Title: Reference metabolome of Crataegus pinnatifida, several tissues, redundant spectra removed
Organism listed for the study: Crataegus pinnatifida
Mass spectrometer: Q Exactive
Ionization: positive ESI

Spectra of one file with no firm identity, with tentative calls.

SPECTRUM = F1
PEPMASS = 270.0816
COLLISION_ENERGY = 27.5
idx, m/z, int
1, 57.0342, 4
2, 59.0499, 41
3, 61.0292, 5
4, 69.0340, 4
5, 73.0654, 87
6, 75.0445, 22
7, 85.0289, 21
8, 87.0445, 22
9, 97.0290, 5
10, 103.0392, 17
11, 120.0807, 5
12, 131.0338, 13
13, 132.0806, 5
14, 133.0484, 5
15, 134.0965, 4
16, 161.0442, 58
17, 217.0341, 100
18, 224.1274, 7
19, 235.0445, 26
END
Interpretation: Likely formula C8H12O9 ([M+NH4]+, ion C8H16NO9+). (p = 0.81).
Peak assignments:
- m/z 235.0445 C8H11O8+ (loss of H2O + NH3)
- m/z 217.0341 C8H9O7+ (loss of 2 H2O + NH3)
- m/z 161.0442 C6H9O5+
- m/z 131.0338 C5H7O4+
- m/z 103.0392 C4H7O3+
- m/z 97.0290 C5H5O2+
- m/z 87.0445 C4H7O2+
- m/z 85.0289 C4H5O2+
- m/z 75.0445 C3H7O2+
- m/z 73.0654 C4H9O+
- m/z 69.0340 C4H5O+
- m/z 61.0292 C2H5O2+
- m/z 59.0499 C3H7O+
- m/z 57.0342 C3H5O+

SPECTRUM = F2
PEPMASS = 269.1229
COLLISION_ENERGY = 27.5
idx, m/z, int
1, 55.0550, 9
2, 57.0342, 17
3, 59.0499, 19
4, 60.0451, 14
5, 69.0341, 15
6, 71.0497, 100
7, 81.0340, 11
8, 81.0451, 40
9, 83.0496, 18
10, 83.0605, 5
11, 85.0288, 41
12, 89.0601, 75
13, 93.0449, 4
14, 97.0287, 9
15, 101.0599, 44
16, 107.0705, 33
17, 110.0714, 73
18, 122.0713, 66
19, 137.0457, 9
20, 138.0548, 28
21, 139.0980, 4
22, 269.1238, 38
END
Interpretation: Likely formula C10H20O8 ([M+H]+, ion C10H21O8+). (p = 0.74).
Ranked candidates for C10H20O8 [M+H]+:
- OCCC(CO)OC1OC(CO)C(O)C(O)C1O 0.14
- OCC(O)CCOC1OC(CO)C(O)C(O)C1O 0.11
- CC(O)C(CO)OC1OC(CO)C(O)C(O)C1O 0.03
- something else 0.72
Peak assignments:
- m/z 269.1238 C10H21O8+ (precursor)
- m/z 107.0705 C4H11O3+
- m/z 101.0599 C5H9O2+
- m/z 97.0287 C5H5O2+
- m/z 89.0601 C4H9O2+
- m/z 85.0288 C4H5O2+
- m/z 83.0496 C5H7O+
- m/z 81.0340 C5H5O+
- m/z 71.0497 C4H7O+
- m/z 69.0341 C4H5O+
- m/z 59.0499 C3H7O+
- m/z 57.0342 C3H5O+
- m/z 55.0550 C4H7+

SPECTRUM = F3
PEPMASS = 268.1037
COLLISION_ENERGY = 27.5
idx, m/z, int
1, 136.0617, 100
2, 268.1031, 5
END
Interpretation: Tentatively Adenosine, Nc1ncnc2c1ncn2C1OC(CO)C(O)C1O or a related isomer (C10H13N5O4, [M+H]+). (p = 0.52).
Ranked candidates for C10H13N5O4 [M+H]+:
- Adenosine, Nc1ncnc2c1ncn2C1OC(CO)C(O)C1O 0.36
- 2-(hydroxymethyl)-5-(2-imino-1H-purin-9-yl)oxolane-3,4-diol, N=c1nc2c(c[nH]1)ncn2C1OC(CO)C(O)C1O 0.03
- something else 0.61
Peak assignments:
- m/z 268.1031 C10H14N5O4+ (precursor)
- m/z 136.0617 C5H6N5+

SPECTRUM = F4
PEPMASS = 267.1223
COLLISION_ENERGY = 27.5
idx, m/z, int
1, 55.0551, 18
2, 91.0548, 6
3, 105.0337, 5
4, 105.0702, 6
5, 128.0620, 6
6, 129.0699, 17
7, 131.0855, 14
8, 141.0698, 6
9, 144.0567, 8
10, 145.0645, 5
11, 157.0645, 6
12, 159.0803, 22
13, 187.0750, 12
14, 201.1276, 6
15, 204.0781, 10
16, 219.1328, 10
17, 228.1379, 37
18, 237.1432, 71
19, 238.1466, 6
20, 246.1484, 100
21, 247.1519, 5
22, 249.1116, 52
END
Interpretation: The ion is C14H19O5+. Much of the strong signal is not assigned to this ion.

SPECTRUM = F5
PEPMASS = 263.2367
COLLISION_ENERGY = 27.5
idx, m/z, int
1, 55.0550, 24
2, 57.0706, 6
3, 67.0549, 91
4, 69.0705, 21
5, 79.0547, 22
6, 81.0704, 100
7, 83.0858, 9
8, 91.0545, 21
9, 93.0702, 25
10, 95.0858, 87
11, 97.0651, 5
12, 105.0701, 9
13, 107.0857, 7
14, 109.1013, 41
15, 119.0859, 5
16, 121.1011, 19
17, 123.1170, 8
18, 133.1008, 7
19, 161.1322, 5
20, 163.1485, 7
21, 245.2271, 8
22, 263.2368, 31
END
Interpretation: The ion is C18H31O+. Likely class: Fatty Acyls. (p = 1.00).
Peak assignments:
- m/z 263.2368 C18H31O+ (precursor)
- m/z 245.2271 C18H29+ (loss of H2O)
- m/z 163.1485 C12H19+
- m/z 161.1322 C12H17+
- m/z 133.1008 C10H13+
- m/z 123.1170 C9H15+
- m/z 121.1011 C9H13+
- m/z 119.0859 C9H11+
- m/z 109.1013 C8H13+
- m/z 107.0857 C8H11+
- m/z 105.0701 C8H9+
- m/z 97.0651 C6H9O+
- m/z 95.0858 C7H11+
- m/z 93.0702 C7H9+
- m/z 91.0545 C7H7+
- m/z 83.0858 C6H11+
- m/z 81.0704 C6H9+
- m/z 79.0547 C6H7+
- m/z 69.0705 C5H9+
- m/z 67.0549 C5H7+
- m/z 57.0706 C4H9+
- m/z 55.0550 C4H7+

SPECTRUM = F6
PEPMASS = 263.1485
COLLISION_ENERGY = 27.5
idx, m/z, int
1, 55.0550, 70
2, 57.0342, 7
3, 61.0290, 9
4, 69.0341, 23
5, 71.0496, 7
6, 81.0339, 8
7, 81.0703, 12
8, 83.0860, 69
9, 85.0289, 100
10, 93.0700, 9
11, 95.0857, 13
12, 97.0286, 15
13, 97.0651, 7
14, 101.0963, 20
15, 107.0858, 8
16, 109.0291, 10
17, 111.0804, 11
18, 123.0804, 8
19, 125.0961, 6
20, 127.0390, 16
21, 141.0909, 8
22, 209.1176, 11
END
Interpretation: Likely formula C12H22O6 ([M+H]+, ion C12H23O6+). (p = 0.82).
Peak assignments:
- m/z 209.1176 C12H17O3+ (loss of 3 H2O)
- m/z 141.0909 C8H13O2+
- m/z 127.0390 C6H7O3+
- m/z 125.0961 C8H13O+
- m/z 123.0804 C8H11O+
- m/z 111.0804 C7H11O+
- m/z 109.0291 C6H5O2+
- m/z 107.0858 C8H11+
- m/z 101.0963 C6H13O+
- m/z 97.0651 C6H9O+
- m/z 97.0286 C5H5O2+
- m/z 95.0857 C7H11+
- m/z 93.0700 C7H9+
- m/z 85.0289 C4H5O2+
- m/z 83.0860 C6H11+
- m/z 81.0703 C6H9+
- m/z 81.0339 C5H5O+
- m/z 71.0496 C4H7O+
- m/z 69.0341 C4H5O+
- m/z 61.0290 C2H5O2+
- m/z 57.0342 C3H5O+
- m/z 55.0550 C4H7+

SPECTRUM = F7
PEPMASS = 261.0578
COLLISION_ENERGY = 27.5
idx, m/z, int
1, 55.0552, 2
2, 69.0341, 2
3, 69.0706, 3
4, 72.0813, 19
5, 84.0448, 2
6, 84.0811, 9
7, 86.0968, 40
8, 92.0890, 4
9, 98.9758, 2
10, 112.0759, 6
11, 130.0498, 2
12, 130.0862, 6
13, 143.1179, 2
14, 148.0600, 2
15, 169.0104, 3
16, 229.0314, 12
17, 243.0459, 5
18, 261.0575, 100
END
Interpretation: Neutral losses: CH4O to 229.0314. Low-mass fragments fit 130.0498 C5H8NO3+. Formula: undetermined. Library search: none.

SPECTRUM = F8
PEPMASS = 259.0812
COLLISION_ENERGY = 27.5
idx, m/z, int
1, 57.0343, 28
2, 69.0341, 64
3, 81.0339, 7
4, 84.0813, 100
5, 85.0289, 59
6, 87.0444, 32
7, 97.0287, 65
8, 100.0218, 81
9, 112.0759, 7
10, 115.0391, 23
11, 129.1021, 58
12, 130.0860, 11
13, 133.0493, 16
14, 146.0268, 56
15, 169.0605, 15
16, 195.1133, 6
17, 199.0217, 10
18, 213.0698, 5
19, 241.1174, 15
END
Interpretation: Neutral losses: C6H10O5 to 97.0287. Low-mass fragments fit 169.0605 C7H9N2O3+, 115.0391 C5H7O3+, 112.0759 C6H10NO+, 97.0287 C5H5O2+, 87.0444 C4H7O2+, 85.0289 C4H5O2+, 84.0813 C5H10N+, 81.0339 C5H5O+. Often a marker: 84.0813 (lysine or pipecolate immonium); isomers are possible. Formula: undetermined. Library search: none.
